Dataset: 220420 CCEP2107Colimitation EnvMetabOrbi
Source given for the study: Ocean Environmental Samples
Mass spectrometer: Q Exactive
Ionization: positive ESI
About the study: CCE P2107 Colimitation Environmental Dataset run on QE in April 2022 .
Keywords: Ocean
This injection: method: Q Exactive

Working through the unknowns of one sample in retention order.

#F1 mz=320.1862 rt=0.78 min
83.049 / 2 "C5H7O+"
85.029 / 5 "C4H5O2+"
93.070 / 1 "C7H9+"
96.081 / 2 "C6H10N+"
99.044 / 2 "C5H7O2+"
100.112 / 2 "C6H14N+"
107.049 / 2 "C7H7O+"
109.065 / 2 "C7H9O+"
144.102 / 2 "C7H14NO2+"
151.076 / 2 "C9H11O2+"
152.071 / 2 "C8H10NO2+"
179.071 / 2 "C10H11O3+"
180.102 / 2 "C10H14NO2+"
193.086 / 2 "C11H13O3+"
196.060 / 2 "C9H10NO4+"
221.081 / 2 "C12H13O4+ loss of C6H13N"
230.155 / 10 "C15H20NO+ loss of C3H6O3"
239.091 / 3
248.130 / 2
258.150 / 4 "C16H20NO2+ loss of C2H6O2"
267.086 / 4
285.097 / 4
288.108 / 4
302.068 / 2
302.109 / 4
302.146 / 3
303.100 / 2
320.185 / 100 "precursor"
Annotation: Best ion formula, uncertain: C18H26NO4+.

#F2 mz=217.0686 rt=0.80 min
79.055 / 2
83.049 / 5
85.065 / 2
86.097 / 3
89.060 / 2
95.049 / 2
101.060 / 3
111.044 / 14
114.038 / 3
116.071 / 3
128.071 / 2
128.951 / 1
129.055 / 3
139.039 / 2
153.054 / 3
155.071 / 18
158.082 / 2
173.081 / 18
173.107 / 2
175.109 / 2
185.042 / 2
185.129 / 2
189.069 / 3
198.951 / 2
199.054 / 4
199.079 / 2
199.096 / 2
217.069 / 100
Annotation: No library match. No formula scored well. Neutral losses: CH4O to 185.042. Small ions: 153.054 C8H9O3+, 101.060 C5H9O2+, 89.060 C4H9O2+, 85.065 C5H9O+, 79.055 C6H7+.

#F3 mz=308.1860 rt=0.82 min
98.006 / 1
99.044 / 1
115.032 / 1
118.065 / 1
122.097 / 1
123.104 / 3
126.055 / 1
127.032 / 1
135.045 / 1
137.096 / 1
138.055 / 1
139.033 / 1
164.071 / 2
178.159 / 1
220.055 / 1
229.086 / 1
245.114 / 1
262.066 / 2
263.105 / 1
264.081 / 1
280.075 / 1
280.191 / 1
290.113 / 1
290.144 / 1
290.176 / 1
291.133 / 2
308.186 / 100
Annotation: Best ion formula, uncertain: C17H26NO4+. This scan alone may not settle the call.

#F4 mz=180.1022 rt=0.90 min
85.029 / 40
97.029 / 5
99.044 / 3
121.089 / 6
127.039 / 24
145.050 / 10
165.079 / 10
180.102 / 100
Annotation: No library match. No formula scored well. Small ions: 99.044 C5H7O2+, 97.029 C5H5O2+, 85.029 C4H5O2+.

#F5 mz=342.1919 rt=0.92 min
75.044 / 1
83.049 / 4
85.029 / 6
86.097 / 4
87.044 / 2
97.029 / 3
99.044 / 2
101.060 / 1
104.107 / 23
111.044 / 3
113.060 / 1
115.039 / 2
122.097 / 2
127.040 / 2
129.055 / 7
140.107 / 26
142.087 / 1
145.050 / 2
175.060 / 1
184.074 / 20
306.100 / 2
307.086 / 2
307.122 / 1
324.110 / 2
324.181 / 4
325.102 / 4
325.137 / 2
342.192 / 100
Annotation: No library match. Candidate ion formulas, none certain: C17H28NO6+ (82% of fragment height). If C17H28NO6+: fragments: 324.181 C17H26NO5+, 175.060 C7H11O5+, 145.050 C6H9O4+, 142.087 C7H12NO2+, 140.107 C8H14NO+, 129.055 C6H9O3+, 127.040 C6H7O3+, 122.097 C8H12N+, 115.039 C5H7O3+, 113.060 C6H9O2+, 111.044 C6H7O2+, 104.107 C5H14NO+, 101.060 C5H9O2+, 99.044 C5H7O2+, 97.029 C5H5O2+, 87.044 C4H7O2+, 86.097 C5H12N+, 85.029 C4H5O2+, 83.049 C5H7O+, 75.044 C3H7O2+. Neutral losses: H2O to 324.181.

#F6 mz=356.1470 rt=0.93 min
85.029 / 8 "C4H5O2+"
86.097 / 18 "C5H12N+"
99.044 / 7 "C5H7O2+"
104.107 / 100 "C5H14NO+"
125.000 / 6 "C2H6O4P+"
127.040 / 3
129.055 / 5 "C6H9O3+"
133.089 / 7
159.066 / 7 "C7H11O4+"
173.081 / 4 "C8H13O4+"
176.107 / 59 "C11H14NO+"
184.074 / 99 "C5H15NO4P+"
206.118 / 4
321.106 / 6
338.087 / 5
338.133 / 7
339.120 / 9 "C13H24O8P+ loss of NH3"
Annotation: Tentatively the lipid LPC 5:1;O (C13H26NO8P, [M+H]+).

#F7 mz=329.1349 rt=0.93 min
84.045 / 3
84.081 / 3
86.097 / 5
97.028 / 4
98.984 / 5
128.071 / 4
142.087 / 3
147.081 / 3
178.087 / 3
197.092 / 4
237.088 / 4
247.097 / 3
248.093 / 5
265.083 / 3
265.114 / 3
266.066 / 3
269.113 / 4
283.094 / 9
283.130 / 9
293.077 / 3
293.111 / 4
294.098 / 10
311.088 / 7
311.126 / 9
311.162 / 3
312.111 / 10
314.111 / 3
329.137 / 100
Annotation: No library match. No formula scored well. Neutral losses: H2O + NH3 to 294.098, CH2O2 to 283.130, C2H6O to 283.094, C5H8O4 to 197.092. Small ions: 142.087 C7H12NO2+, 128.071 C6H10NO2+, 97.028 C5H5O2+, 86.097 C5H12N+, 84.081 C5H10N+, 84.045 C4H6NO+.

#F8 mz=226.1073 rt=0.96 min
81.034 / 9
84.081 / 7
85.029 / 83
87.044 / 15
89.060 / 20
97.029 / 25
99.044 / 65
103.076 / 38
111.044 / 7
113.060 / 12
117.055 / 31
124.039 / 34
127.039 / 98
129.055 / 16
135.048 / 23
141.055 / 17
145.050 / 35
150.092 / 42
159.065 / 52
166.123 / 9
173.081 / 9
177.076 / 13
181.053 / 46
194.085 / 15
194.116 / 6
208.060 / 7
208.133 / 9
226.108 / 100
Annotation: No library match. Candidate ion formulas, none certain: C11H16NO4+ (83% of fragment height). If right, neutral C11H15NO4, [M+H]+. If C11H16NO4+: main product ions: 173.081 C8H13O4+, 159.065 C7H11O4+, 150.092 C9H12NO+, 145.050 C6H9O4+, 141.055 C7H9O3+, 129.055 C6H9O3+, 127.039 C6H7O3+, 124.039 C6H6NO2+, 117.055 C5H9O3+, 113.060 C6H9O2+, 111.044 C6H7O2+, 103.076 C5H11O2+, 99.044 C5H7O2+, 97.029 C5H5O2+, 89.060 C4H9O2+, 87.044 C4H7O2+, 85.029 C4H5O2+, 84.081 C5H10N+, 81.034 C5H5O+.

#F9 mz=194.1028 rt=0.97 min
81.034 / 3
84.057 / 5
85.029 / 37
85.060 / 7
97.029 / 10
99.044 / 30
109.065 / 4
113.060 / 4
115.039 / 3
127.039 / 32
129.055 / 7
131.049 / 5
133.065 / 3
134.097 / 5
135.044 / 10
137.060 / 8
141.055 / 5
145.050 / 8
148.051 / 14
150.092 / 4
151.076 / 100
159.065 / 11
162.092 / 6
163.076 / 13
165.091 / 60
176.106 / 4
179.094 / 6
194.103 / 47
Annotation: Ion formula C7H16NO5+; adduct and structure open. This scan alone may not settle the call.

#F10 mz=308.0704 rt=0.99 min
95.061 / 5 "C5H7N2+"
115.033 / 14 "C4H7N2S+"
118.065 / 5 "C8H8N+"
123.105 / 5
126.055 / 6 "C6H8NO2+"
127.032 / 6 "C5H7N2S+"
136.076 / 3 "C8H10NO+"
137.095 / 6 "C7H11N3+•"
138.055 / 13 "C7H8NO2+"
139.032 / 9 "C6H7N2S+"
144.066 / 3 "C6H10NO3+"
164.071 / 16 "C9H10NO2+"
168.066 / 3 "C8H10NO3+"
206.028 / 7 "C10H8NO2S+"
220.054 / 4 "C10H10N3OS+ loss of C3H4O3"
221.038 / 5 "C10H9N2O2S+ loss of C3H5NO2"
229.084 / 4 "C12H11N3O2+•"
231.101 / 5 "C12H13N3O2+•"
234.171 / 5
262.065 / 10 "C12H12N3O2S+ loss of CH2O2"
264.080 / 11 "C12H14N3O2S+ loss of CO2"
277.178 / 23
280.075 / 11 "C12H14N3O3S+ loss of CO"
290.110 / 7
290.146 / 4
291.100 / 4
291.134 / 8
308.071 / 100 "precursor"
Annotation: C13H14N3O4S+; most likely C13H13N3O4S as [M+H]+. No structure assigned.

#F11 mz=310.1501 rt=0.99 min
85.029 / 5 "C4H5O2+"
87.044 / 4 "C4H7O2+"
98.060 / 10 "C5H8NO+"
103.039 / 21 "C4H7O3+"
110.060 / 4 "C6H8NO+"
111.044 / 4 "C6H7O2+"
116.071 / 8 "C5H10NO2+"
124.076 / 3
126.055 / 4
130.087 / 17 "C6H12NO2+"
144.066 / 20 "C6H10NO3+"
148.097 / 37 "C6H14NO3+"
158.081 / 100 "C7H12NO3+"
213.124 / 9
218.103 / 52 "C9H16NO5+ loss of C3H8O3"
246.113 / 4
264.088 / 5
264.125 / 4
265.119 / 5
266.150 / 5
274.069 / 3
275.103 / 3
279.109 / 4
292.083 / 8
292.127 / 11
292.157 / 4
293.114 / 16
Annotation: C12H24NO8+; most likely C12H23NO8 as [M+H]+. No structure assigned.
Ranked candidates for C12H23NO8 [M+H]+: 7% COC1OC(CC2(CO)NCC(O)C2O)C(O)C(O)C1O | 5% COC1OC(CN2CC(O)C(O)C2CO)C(O)C(O)C1O | 88% something else

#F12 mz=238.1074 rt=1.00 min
84.057 / 4
147.048 / 20
160.076 / 3
161.027 / 5
178.086 / 100 "C10H12NO2+ loss of C2H4O2"
193.053 / 14
220.098 / 3
238.108 / 80 "precursor"
Annotation: C12H16NO4+; most likely C12H15NO4 as [M+H]+. No structure assigned.

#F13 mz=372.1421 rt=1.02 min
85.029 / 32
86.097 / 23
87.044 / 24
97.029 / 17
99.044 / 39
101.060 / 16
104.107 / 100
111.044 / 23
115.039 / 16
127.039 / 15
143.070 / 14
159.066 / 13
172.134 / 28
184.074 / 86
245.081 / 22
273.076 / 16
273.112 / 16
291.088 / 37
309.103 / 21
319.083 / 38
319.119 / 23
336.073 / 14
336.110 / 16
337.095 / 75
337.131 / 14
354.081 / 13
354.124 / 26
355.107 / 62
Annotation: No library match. No formula scored well. Small ions: 172.134 C9H18NO2+, 159.066 C7H11O4+, 143.070 C7H11O3+, 127.039 C6H7O3+, 115.039 C5H7O3+, 111.044 C6H7O2+, 104.107 C5H14NO+, 101.060 C5H9O2+, 99.044 C5H7O2+, 97.029 C5H5O2+, 87.044 C4H7O2+, 86.097 C5H12N+, 85.029 C4H5O2+.

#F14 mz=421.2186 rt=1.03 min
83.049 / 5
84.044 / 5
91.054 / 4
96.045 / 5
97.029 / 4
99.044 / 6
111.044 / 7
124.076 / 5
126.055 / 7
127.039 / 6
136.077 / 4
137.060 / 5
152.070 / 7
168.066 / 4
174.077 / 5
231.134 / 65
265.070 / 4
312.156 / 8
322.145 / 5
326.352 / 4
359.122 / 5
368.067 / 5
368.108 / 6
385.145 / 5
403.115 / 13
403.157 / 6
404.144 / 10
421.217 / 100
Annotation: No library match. Candidate ion formulas, none certain: C18H33N2O9+ (58% of fragment height). Small ions: 174.077 C7H12NO4+, 168.066 C8H10NO3+, 137.060 C8H9O2+, 127.039 C6H7O3+, 126.055 C6H8NO2+, 124.076 C7H10NO+, 111.044 C6H7O2+, 99.044 C5H7O2+, 97.029 C5H5O2+, 96.045 C5H6NO+, 91.054 C7H7+, 84.044 C4H6NO+, 83.049 C5H7O+.

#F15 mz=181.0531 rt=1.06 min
85.029 / 26 "C4H5O2+ loss of C2H8O2S"
89.023 / 15 "C3H5O3+ loss of C3H8OS"
89.060 / 12 "C4H9O2+ loss of C2H4O2S"
96.081 / 4
117.055 / 100 "C5H9O3+ loss of CH4OS"
121.032 / 17 "C4H9O2S+ loss of C2H4O2"
135.047 / 14 "C5H11O2S+ loss of CH2O2"
135.081 / 3
136.076 / 3
139.086 / 11
140.071 / 4
149.027 / 8 "C5H9O3S+ loss of CH4O"
153.065 / 6
153.102 / 5
163.087 / 56
164.071 / 4
Annotation: C6H13O4S+; most likely C6H12O4S as [M+H]+. No structure assigned.

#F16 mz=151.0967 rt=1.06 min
87.044 / 22 "C4H7O2+ loss of C2H8O2"
89.060 / 100 "C4H9O2+ (*CCOCCO)"
100.024 / 8
105.004 / 4
110.009 / 3
128.019 / 13
Annotation: Likely Triethylene glycol, OCCOCCOCCO (C6H14O4, [M+H]+). Class: Organooxygen compounds.
Ranked candidates for C6H14O4 [M+H]+: 79% Triethylene glycol, OCCOCCOCCO | 21% something else

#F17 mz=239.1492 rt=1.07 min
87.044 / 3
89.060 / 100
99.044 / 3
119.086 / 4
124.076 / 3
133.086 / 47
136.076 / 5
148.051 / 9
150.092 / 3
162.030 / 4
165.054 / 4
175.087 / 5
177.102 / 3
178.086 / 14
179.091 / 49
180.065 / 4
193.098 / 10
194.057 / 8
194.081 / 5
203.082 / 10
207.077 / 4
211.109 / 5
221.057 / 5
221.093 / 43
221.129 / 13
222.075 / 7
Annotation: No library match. No formula scored well. Small ions: 133.086 C6H13O3+, 89.060 C4H9O2+.

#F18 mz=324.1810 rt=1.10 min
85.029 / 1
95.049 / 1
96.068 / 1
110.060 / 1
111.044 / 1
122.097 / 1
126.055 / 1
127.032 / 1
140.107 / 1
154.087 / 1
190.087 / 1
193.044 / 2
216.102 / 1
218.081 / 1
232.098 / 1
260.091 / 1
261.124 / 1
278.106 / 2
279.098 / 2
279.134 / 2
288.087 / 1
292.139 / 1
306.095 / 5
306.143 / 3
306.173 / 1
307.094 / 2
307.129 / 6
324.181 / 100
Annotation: Best ion formula, uncertain: C17H26NO5+. This ion alone may not settle the call.

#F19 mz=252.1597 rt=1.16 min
83.049 / 2 "C5H7O+"
97.029 / 1 "C5H5O2+"
101.060 / 1 "C5H9O2+"
111.044 / 3 "C6H7O2+"
124.076 / 7 "C7H10NO+"
136.062 / 2
136.076 / 1 "C8H10NO+"
160.076 / 1
162.092 / 1 "C10H12NO+ loss of C4H10O2"
178.086 / 2 "C10H12NO2+ loss of C4H10O"
188.107 / 1 "C12H14NO+ loss of C2H8O2"
190.086 / 1 "C11H12NO2+ loss of C3H10O"
192.065 / 1
192.102 / 3 "C11H14NO2+ loss of C3H8O"
192.138 / 3 "C12H18NO+ loss of C2H4O2"
193.097 / 1
194.104 / 1
206.082 / 2
206.117 / 3 "C12H16NO2+ loss of C2H6O"
207.113 / 1
208.134 / 1 "C12H18NO2+ loss of C2H4O"
216.103 / 1
220.096 / 2
234.076 / 4
234.113 / 12
234.147 / 2
235.110 / 1
252.160 / 100 "precursor"
Annotation: Best ion formula, uncertain: C14H22NO3+.
